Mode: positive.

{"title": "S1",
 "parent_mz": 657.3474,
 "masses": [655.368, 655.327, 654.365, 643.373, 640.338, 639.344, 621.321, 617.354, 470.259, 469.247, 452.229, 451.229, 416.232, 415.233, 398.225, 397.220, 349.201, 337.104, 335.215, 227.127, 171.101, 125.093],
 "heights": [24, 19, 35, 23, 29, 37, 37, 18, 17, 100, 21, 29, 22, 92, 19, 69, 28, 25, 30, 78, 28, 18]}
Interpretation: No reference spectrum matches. Formula: undetermined. Precursor loses 2 H2O to 621.321. RT = 4.1 min

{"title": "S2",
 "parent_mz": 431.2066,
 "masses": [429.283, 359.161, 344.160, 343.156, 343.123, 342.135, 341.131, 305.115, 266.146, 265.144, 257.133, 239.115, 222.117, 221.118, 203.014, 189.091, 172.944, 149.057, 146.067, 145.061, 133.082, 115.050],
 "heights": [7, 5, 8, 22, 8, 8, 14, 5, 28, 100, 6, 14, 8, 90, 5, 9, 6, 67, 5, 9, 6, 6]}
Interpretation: Best ion formula, uncertain: C24H31O7+. A better scan would help confirm this. RT = 4.1 min.
Assigned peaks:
  189.091 C12H13O2+
  221.118 C13H17O3+
  265.144 C15H21O4+
  343.156 C20H23O5+
  359.161 C24H23O3+

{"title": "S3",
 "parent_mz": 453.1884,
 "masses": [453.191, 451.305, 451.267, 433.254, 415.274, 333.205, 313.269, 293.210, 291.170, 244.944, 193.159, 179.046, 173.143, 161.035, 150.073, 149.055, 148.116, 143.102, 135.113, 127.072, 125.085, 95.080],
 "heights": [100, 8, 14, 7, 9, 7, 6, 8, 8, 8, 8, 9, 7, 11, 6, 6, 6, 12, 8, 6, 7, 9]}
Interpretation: Best ion formula, uncertain: C24H30NaO7+. Another ion of the same compound would help confirm this. RT = 4.1 min

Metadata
Organism or sample type: Homo sapiens
MS platform: maXis
Clinical group: healthy
Material: skin
Data set: DrugMetabolism
Repository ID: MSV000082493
